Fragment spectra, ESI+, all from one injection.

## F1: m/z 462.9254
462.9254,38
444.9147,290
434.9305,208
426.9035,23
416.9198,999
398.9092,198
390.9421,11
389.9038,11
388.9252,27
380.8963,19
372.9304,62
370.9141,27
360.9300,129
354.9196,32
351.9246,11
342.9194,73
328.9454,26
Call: Reads as inorganic or metal-containing ion. RT 32 s.

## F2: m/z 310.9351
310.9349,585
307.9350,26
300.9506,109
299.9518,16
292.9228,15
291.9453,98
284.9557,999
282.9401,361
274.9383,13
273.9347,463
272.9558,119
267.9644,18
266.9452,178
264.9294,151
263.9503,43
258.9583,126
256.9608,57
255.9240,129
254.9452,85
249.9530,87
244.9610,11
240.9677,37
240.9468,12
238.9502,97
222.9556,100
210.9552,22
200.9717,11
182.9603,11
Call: Reads as inorganic or metal-containing ion. RT 33 s.

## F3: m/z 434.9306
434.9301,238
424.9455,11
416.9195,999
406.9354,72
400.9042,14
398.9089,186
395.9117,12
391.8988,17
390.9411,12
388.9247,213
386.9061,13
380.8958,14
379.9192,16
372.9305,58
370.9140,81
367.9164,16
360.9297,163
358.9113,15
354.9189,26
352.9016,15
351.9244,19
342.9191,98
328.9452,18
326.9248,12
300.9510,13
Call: Reads as inorganic or metal-containing ion. RT 33 s.

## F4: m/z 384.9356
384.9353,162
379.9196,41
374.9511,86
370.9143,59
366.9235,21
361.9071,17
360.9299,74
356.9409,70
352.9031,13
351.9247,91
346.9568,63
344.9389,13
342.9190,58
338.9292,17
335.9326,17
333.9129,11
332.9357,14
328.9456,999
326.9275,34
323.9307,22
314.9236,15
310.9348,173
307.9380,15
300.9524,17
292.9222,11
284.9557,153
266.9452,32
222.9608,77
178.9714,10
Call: Reads as inorganic or metal-containing ion. RT 33 s.

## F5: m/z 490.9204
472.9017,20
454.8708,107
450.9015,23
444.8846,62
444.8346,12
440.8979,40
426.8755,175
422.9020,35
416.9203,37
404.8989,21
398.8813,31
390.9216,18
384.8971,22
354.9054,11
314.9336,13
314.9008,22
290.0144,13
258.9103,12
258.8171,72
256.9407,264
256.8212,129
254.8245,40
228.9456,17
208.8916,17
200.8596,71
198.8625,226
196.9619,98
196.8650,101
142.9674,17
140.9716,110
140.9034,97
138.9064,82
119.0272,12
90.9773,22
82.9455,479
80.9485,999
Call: Reads as inorganic or metal-containing ion. RT 34 s.

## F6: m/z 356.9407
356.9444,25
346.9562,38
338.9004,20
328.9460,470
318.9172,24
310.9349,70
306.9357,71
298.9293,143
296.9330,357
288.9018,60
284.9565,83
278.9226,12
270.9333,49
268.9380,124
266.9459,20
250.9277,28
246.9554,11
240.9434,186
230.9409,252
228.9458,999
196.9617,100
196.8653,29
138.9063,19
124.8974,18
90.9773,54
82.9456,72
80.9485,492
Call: Reads as inorganic or metal-containing ion. RT 35 s.

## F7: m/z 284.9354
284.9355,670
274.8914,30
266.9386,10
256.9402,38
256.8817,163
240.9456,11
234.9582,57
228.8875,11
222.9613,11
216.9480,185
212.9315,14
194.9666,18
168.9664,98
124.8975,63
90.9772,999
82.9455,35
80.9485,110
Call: Reads as inorganic or metal-containing ion. RT 36 s.

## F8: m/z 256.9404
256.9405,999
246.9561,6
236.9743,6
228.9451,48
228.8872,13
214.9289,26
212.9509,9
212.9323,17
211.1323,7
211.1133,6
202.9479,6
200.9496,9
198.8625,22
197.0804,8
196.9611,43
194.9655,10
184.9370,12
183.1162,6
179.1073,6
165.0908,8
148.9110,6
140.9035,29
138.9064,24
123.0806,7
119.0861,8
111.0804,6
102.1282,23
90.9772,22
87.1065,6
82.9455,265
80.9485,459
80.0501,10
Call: Reads as inorganic or metal-containing ion. RT 36 s.

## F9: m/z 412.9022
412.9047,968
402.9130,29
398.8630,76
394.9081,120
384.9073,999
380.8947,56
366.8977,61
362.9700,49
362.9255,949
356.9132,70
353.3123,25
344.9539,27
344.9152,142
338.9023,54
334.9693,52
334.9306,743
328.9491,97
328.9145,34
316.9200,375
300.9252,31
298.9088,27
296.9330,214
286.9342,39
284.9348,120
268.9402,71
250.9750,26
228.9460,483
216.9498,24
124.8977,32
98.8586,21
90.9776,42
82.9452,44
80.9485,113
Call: Reads as inorganic or metal-containing ion. RT 37 s.

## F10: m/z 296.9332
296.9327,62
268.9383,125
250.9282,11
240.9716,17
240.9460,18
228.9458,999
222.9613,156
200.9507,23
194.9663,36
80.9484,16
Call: Reads as inorganic or metal-containing ion. RT 37 s.

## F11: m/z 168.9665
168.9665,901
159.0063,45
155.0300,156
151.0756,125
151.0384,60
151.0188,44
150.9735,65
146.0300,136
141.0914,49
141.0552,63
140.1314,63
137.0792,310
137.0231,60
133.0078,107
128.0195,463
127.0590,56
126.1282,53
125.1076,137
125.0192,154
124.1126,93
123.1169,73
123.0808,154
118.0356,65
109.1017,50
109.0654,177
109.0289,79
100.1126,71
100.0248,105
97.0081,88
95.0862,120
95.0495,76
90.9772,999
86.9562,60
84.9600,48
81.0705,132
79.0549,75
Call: No formula scored well. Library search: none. RT 37 s.

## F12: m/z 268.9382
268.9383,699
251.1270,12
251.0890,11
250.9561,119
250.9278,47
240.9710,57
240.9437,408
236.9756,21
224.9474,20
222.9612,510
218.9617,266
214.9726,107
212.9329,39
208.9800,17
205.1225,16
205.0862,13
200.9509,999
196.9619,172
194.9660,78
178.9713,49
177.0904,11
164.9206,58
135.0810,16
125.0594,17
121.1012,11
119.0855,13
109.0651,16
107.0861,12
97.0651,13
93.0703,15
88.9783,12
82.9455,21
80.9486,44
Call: Reads as inorganic or metal-containing ion. RT 38 s.

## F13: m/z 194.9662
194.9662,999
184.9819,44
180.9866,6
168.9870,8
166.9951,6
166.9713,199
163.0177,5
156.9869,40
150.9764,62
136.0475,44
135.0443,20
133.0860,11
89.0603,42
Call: Reads as inorganic or metal-containing ion. A better scan would help confirm this. RT 40 s.

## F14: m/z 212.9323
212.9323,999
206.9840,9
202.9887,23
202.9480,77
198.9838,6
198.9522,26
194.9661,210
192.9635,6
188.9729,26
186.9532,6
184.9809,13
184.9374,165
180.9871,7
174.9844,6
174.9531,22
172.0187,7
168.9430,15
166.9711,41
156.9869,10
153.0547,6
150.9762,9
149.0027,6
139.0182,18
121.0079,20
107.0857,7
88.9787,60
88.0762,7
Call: Reads as inorganic or metal-containing ion. RT 40 s.

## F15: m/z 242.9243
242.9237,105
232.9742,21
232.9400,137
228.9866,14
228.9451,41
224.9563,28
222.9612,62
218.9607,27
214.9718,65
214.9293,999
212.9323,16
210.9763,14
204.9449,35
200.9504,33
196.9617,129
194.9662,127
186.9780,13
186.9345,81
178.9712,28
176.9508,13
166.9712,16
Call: Reads as inorganic or metal-containing ion. RT 41 s.

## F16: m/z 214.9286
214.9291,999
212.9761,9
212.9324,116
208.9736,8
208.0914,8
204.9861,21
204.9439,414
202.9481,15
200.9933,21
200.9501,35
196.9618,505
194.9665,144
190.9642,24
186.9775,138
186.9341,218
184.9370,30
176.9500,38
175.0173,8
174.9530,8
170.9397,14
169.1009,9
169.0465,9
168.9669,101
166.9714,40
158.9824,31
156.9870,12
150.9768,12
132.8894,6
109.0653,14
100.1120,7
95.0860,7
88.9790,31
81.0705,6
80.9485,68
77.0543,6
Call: Reads as inorganic or metal-containing ion. RT 41 s.

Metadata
Instrument: Q Exactive
Study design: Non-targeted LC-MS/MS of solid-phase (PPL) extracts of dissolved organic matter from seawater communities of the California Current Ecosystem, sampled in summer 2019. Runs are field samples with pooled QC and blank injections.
Run type: blank
Study: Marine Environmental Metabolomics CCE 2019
